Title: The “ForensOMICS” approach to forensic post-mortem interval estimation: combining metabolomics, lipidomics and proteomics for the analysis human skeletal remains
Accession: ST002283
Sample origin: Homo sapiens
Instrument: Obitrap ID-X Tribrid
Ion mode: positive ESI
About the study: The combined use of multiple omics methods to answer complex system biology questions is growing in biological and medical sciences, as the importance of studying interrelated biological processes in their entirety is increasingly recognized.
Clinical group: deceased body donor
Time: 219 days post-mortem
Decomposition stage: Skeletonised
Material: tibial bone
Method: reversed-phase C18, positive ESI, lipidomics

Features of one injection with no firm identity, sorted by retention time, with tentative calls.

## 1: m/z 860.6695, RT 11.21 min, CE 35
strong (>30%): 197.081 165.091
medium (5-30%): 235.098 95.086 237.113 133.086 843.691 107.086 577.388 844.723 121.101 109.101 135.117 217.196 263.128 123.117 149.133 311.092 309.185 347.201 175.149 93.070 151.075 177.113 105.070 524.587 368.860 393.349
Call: By mass alone: 165.091 C10H13O2+, 149.133 C11H17+, 135.117 C10H15+, 123.117 C9H15+, 121.101 C9H13+, 109.101 C8H13+, 107.086 C8H11+, 105.070 C8H9+, 95.086 C7H11+, 93.070 C7H9+. No formula scored well. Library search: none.

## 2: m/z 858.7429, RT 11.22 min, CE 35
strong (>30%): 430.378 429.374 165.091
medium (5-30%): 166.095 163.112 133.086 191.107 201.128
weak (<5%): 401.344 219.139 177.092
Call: By mass alone: 163.112 C11H15O+. No formula scored well. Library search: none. The spectrum may be mixed.

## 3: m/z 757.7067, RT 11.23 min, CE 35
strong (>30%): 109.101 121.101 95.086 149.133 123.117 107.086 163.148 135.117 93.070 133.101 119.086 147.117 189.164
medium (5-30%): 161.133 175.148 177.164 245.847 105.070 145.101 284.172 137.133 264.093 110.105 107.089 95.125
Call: Formula candidates: C50H93O4+ (score 0.52, explains 93%). Top candidate: [M+H]+ of C50H92O4. Assuming C50H93O4+: assigned ions: 189.164 C14H21+, 177.164 C13H21+, 175.148 C13H19+, 163.148 C12H19+, 161.133 C12H17+, 149.133 C11H17+, 147.117 C11H15+, 145.101 C11H13+, 137.133 C10H17+, 135.117 C10H15+, 123.117 C9H15+, 121.101 C9H13+, 119.086 C9H11+, 109.101 C8H13+, 107.086 C8H11+, 105.070 C8H9+, 95.086 C7H11+, 93.070 C7H9+. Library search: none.

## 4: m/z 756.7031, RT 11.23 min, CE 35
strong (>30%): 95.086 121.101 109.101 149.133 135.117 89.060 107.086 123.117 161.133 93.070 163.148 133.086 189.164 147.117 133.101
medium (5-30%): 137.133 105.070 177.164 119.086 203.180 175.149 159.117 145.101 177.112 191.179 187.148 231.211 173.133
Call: By mass alone: 173.133 C13H17+, 163.148 C12H19+, 161.133 C12H17+, 159.117 C12H15+, 149.133 C11H17+, 147.117 C11H15+, 145.101 C11H13+, 137.133 C10H17+, 135.117 C10H15+, 123.117 C9H15+, 121.101 C9H13+, 119.086 C9H11+, 109.101 C8H13+, 107.086 C8H11+, 105.070 C8H9+, 95.086 C7H11+, 93.070 C7H9+, 89.060 C4H9O2+. Often a marker: 89.060 (polyethylene glycol unit); isomers are possible. No formula scored well. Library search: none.

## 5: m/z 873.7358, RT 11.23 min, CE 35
strong (>30%): 165.091 [C10H13O2+] 427.359 [C29H47O2+] 549.432 [C37H57O3+] 855.721 [C58H95O4+ (loss of H2O)] 873.734 [precursor]
medium (5-30%): 429.375 [C29H49O2+] 175.076 [C11H11O2+] 589.425 [C39H57O4+] 855.810 445.369 [C29H49O3+] 577.425 [C38H57O4+] 189.091 [C12H13O2+] 203.107 [C13H15O2+] 567.440 [C37H59O4+] 151.076 [C9H11O2+] 443.353 [C29H47O3+] 556.845 607.443 205.123 [C13H17O2+] 219.105 538.132
weak (<5%): 167.000 250.961 285.340 255.086
Call: Ion formula probably C58H97O5+.

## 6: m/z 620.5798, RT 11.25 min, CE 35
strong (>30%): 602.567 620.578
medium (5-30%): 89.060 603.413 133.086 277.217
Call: Neutral losses: H2O to 602.567. By mass alone: 89.060 C4H9O2+. Formula candidates: C43H74NO+ (score 0.45, explains 46%). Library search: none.

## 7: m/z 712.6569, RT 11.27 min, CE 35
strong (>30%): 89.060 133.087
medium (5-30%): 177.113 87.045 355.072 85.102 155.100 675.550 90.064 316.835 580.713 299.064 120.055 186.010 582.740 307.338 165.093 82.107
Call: By mass alone: 87.045 C4H7O2+, 85.102 C6H13+. No formula scored well. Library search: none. The spectrum may be mixed.

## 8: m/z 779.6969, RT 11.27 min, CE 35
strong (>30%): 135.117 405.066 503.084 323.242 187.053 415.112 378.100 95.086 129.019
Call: Ion formula C48H92NO6+; adduct and structure open. What was isolated is the M+1 isotope of that ion. The spectrum may be mixed.

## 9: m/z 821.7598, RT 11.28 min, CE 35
strong (>30%): 89.060 133.086 803.715 177.112 221.139
medium (5-30%): 264.269 434.364 387.852 404.894 265.253 [C18H33O+] 266.113 608.059 89.062 337.873 325.336 252.757 224.759 117.091 [C6H13O2+] 124.998 97.948 96.093
Call: Ion formula probably C52H101O6+.

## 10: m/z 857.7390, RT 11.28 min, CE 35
strong (>30%): 429.374 [C29H49O2+] 165.091 [C10H13O2+]
medium (5-30%): 133.086
weak (<5%): 163.112 [C11H15O+]
Call: Ion formula probably C58H97O4+. Another ion of the same compound would help confirm this. The spectrum may be mixed.

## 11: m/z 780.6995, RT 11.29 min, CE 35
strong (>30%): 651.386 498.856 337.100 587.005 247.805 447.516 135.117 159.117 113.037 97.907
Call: Ion formula probably C48H92NO6+. What was isolated is the M+2 isotope of that ion.

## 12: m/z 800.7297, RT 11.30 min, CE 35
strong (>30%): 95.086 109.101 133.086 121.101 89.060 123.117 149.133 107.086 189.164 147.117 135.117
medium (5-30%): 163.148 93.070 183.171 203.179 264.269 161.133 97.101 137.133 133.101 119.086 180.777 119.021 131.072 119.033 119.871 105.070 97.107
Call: By mass alone: 163.148 C12H19+, 161.133 C12H17+, 149.133 C11H17+, 147.117 C11H15+, 137.133 C10H17+, 135.117 C10H15+, 123.117 C9H15+, 121.101 C9H13+, 119.086 C9H11+, 109.101 C8H13+, 107.086 C8H11+, 105.070 C8H9+, 97.101 C7H13+, 95.086 C7H11+, 93.070 C7H9+, 89.060 C4H9O2+. Often a marker: 89.060 (polyethylene glycol unit); isomers are possible. No formula scored well. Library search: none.

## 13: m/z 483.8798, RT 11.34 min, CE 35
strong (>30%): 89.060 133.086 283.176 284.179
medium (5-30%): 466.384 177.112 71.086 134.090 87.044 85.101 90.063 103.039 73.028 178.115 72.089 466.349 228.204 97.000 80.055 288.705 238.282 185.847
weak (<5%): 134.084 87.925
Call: By mass alone: 103.039 C4H7O3+, 89.060 C4H9O2+, 87.044 C4H7O2+, 85.101 C6H13+, 73.028 C3H5O2+, 71.086 C5H11+. Often a marker: 89.060 (polyethylene glycol unit); isomers are possible. No formula scored well. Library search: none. The spectrum may be mixed.

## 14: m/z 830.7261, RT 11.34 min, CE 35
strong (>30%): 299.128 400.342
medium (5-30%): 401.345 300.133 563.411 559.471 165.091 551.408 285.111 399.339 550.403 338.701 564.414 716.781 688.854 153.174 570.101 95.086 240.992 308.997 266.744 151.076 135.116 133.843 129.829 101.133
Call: Ion formula probably C52H96NO6+.

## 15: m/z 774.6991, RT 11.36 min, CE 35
strong (>30%): 739.662 [C49H87O4+ (loss of H2O + NH3)]
medium (5-30%): 191.180 [C14H23+] 95.085 [C7H11+] 163.148 [C12H19+] 111.091 149.132 [C11H17+] 511.452 529.462 [C35H61O3+] 121.101 [C9H13+] 123.117 [C9H15+] 135.117 [C10H15+] 774.710 175.148 [C13H19+] 493.442 109.101 [C8H13+] 107.086 [C8H11+] 231.211 [C17H27+] 133.086 217.196 [C16H25+] 721.650 [C49H85O3+ (loss of 2 H2O + NH3)]
weak (<5%): 161.133 [C12H17+] 189.164 [C14H21+] 133.101 89.060 241.216 [C15H29O2+] 237.186 [C15H25O2+] 734.050 137.133 [C10H17+]
Call: Ion formula probably C49H92NO5+.

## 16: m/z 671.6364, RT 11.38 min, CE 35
strong (>30%): 371.369 [C27H47+] 109.101 [C8H13+] 95.086 [C7H11+] 81.070 [C6H9+] 135.117 [C10H15+] 247.243 [C18H31+] 265.253 [C18H33O+]
medium (5-30%): 149.133 [C11H17+] 283.264 [C18H35O2+] 97.101 [C7H13+] 89.060 163.149 [C12H19+] 121.101 [C9H13+] 83.085 [C6H11+] 165.164 [C12H21+] 177.164 [C13H21+] 123.117 [C9H15+] 151.148 [C11H19+] 191.180 [C14H23+] 107.086 [C8H11+] 259.243 [C19H31+] 111.117 [C8H15+] 133.087 93.070 [C7H9+] 203.179 [C15H23+] 85.101 [C6H13+] 315.305 [C23H39+] 512.756
Call: Ion formula probably C45H83O3+.
Ranked candidates for C45H82O3 [M+H]+: CCCCCCC(O)CCCCCCCCCCC(=O)OC1CCC2(C)C(CCC3C2CCC2(C)C(C(C)CCCC(C)C)CCC32)C1 (0.19); CCCCCCC(O)CCCCCCCCCCC(=O)OCC(C)CCCC(C)C1CCC2C3CCC4CCCCC4(C)C3CCC12C (in silico) (0.04); none of these (0.77)

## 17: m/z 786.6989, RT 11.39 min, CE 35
strong (>30%): 677.624 [C47H81O2+]
medium (5-30%): 165.091 [C10H13O2+] 411.327 [C28H43O2+] 175.075 [C11H11O2+] 413.343 441.374 [C30H49O2+] 189.091 [C12H13O2+] 177.091 [C11H13O2+]
Call: Likely formula C50H88O5 ([M+NH4]+, ion C50H92NO5+).

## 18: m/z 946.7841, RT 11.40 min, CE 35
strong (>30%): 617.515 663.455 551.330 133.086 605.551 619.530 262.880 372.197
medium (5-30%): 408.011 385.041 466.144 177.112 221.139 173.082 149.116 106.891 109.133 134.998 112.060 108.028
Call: Ion formula probably C61H104NO6+. This scan alone may not settle the call.

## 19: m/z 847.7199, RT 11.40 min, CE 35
strong (>30%): 299.128 [C18H19O4+] 829.708 [C56H93O4+ (loss of H2O)] 151.076 [C9H11O2+] 415.359 [C28H47O2+] 830.712
medium (5-30%): 847.715 [precursor] 563.412 [C37H55O4+] 779.655 [C51H87O5+ (loss of C5H8)] 550.403 [C36H54O4+•] 264.269 177.091 [C11H13O2+] 784.758 297.113 [C18H17O4+] 431.354 [C28H47O3+] 300.132 191.107 [C12H15O2+] 167.070 [C9H11O3+] 285.112 [C17H17O4+] 205.123 [C13H17O2+] 135.081 [C9H11O+] 149.096 [C10H13O+] 284.105 413.342 [C28H45O2+] 271.133 [C17H19O3+] 551.412 [C36H55O4+] 165.091 [C10H13O2+] 208.207 564.418
Call: Ion formula probably C56H95O5+.
